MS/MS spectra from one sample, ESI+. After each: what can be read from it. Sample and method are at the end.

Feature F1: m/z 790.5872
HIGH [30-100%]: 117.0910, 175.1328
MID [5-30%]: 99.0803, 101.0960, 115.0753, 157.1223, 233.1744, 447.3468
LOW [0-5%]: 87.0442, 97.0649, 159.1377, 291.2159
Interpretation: Likely CC(O)COC(C)COC(C)COC(C)COC(C)COC(C)COC(C)COC(C)COC(C)COC(C)COC(C)COC(C)COC(C)CO (C39H80O14, [M+NH4]+). Class: Organooxygen compounds. It comes off at 303 s.
Annotated peaks: m/z 87.0442 C4H7O2+ | m/z 99.0803 C6H11O+ | m/z 101.0960 C6H13O+ | m/z 115.0753 C6H11O2+ | m/z 117.0910 C6H13O2+ | m/z 157.1223 C9H17O2+ | m/z 175.1328 C9H19O3+ | m/z 233.1744 C12H25O4+
Ranked candidates for C39H80O14 [M+NH4]+: CC(O)COC(C)COC(C)COC(C)COC(C)COC(C)COC(C)COC(C)COC(C)COC(C)COC(C)COC(C)COC(C)CO: 0.76 | not listed: 0.24

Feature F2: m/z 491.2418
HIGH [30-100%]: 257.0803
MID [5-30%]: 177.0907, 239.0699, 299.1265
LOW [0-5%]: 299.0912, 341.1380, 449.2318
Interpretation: Ion C30H35O6+, likely [M+H]+ of C30H34O6; structure open. It comes off at 307 s.
Annotated peaks: m/z 177.0907 C11H13O2+ | m/z 239.0699 C15H11O3+ | m/z 257.0803 C15H13O4+ | m/z 299.1265 C18H19O4+ | m/z 341.1380 C20H21O5+

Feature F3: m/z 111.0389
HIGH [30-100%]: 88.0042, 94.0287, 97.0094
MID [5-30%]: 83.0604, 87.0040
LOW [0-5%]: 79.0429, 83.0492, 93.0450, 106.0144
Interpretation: Unknown. It comes off at 306 s.

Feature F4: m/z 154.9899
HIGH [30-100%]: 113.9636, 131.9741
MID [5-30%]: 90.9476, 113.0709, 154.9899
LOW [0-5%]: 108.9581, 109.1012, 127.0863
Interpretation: Reads as inorganic or metal-containing ion. It comes off at 306 s.

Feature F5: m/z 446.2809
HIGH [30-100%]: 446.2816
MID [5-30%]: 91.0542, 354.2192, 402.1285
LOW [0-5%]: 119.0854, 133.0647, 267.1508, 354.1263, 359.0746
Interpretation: [M]+ of C27H41ClNO2; best candidate, uncertain: Strepthonium A, CC(C)(C)CC(C)(C)c1ccc(OCCOCC[N+](C)(C)Cc2ccccc2)c(Cl)c1. Class: Benzene and substituted derivatives. It comes off at 312 s.
Annotated peaks: m/z 91.0542 C7H7+ | m/z 119.0854 C9H11+ | m/z 133.0647 C9H9O+ | m/z 267.1508 C16H24ClO+ | m/z 354.2192 C20H33ClNO2+ (C7H8 lost) | m/z 446.2816 C27H41ClNO2+ (precursor)
Ranked candidates for C27H41ClNO2 [M]+: Strepthonium A, CC(C)(C)CC(C)(C)c1ccc(OCCOCC[N+](C)(C)Cc2ccccc2)c(Cl)c1: 0.53 | not listed: 0.47

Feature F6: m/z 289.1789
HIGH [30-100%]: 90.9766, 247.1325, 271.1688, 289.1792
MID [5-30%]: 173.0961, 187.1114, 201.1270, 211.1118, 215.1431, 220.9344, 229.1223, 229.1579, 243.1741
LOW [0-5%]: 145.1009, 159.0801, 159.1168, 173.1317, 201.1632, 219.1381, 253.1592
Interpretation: Ion C18H25O3+, likely [M+H]+ of C18H24O3; structure open. It comes off at 298 s.
Annotated peaks: m/z 159.1168 C12H15+ | m/z 173.0961 C12H13O+ | m/z 173.1317 C13H17+ | m/z 187.1114 C13H15O+ | m/z 201.1270 C14H17O+ (C4H8O2 lost) | m/z 211.1118 C15H15O+ (C3H10O2 lost) | m/z 215.1431 C15H19O+ (C3H6O2 lost) | m/z 229.1223 C15H17O2+ (C3H8O lost) | m/z 229.1579 C16H21O+ (C2H4O2 lost) | m/z 243.1741 C17H23O+ (CH2O2 lost) | m/z 247.1325 C15H19O3+ (C3H6 lost) | m/z 271.1688 C18H23O2+ (H2O lost) | m/z 289.1792 C18H25O3+ (precursor)

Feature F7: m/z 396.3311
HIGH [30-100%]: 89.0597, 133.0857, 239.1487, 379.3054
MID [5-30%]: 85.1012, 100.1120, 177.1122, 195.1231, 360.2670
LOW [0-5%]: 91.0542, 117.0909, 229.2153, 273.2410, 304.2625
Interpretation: [M+NH4]+ of C20H42O6; a weak lead is 2-[2-[2-[2-(2-decoxyethoxy)ethoxy]ethoxy]ethoxy]ethanol, CCCCCCCCCCOCCOCCOCCOCCOCCO or something close to it. Class: Organooxygen compounds. It comes off at 307 s.
Annotated peaks: m/z 85.1012 C6H13+ | m/z 89.0597 C4H9O2+ | m/z 133.0857 C6H13O3+ | m/z 177.1122 C8H17O4+ | m/z 195.1231 C8H19O5+ | m/z 239.1487 C10H23O6+ | m/z 379.3054 C20H43O6+ (NH3 lost)
Ranked candidates for C20H42O6 [M+NH4]+: 2-[2-[2-[2-(2-decoxyethoxy)ethoxy]ethoxy]ethoxy]ethanol, CCCCCCCCCCOCCOCCOCCOCCOCCO: 0.50 | CCCCC(C)CCCCOCCOCCOCCOCCOCCO: 0.06 | CCCCCCC(C)CCOCCOCCOCCOCCOCCO: 0.05 | CC(C)CCCCCCCOCCOCCOCCOCCOCCO: 0.04 | CCCCCC(C)CCCOCCOCCOCCOCCOCCO: 0.04 | not listed: 0.31

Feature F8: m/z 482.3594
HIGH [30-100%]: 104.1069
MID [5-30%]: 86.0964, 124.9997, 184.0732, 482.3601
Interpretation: Likely the lipid LPC O-16:0 (C24H52NO6P, [M+H]+). It comes off at 309 s.
Annotated peaks: m/z 86.0964 C5H12N+ | m/z 104.1069 C5H14NO+ | m/z 124.9997 C2H6O4P+ | m/z 184.0732 C5H15NO4P+ | m/z 482.3601 C24H53NO6P+ (precursor)

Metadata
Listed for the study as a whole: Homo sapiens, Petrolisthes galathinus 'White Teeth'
Mass spectrometer: Q Exactive
Preparation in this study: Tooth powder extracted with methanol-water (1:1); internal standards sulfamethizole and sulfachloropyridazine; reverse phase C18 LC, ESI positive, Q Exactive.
Extract: methanol-water (1:1)
Method: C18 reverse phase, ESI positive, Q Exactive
Data set: phase2 1000 teeth
Repository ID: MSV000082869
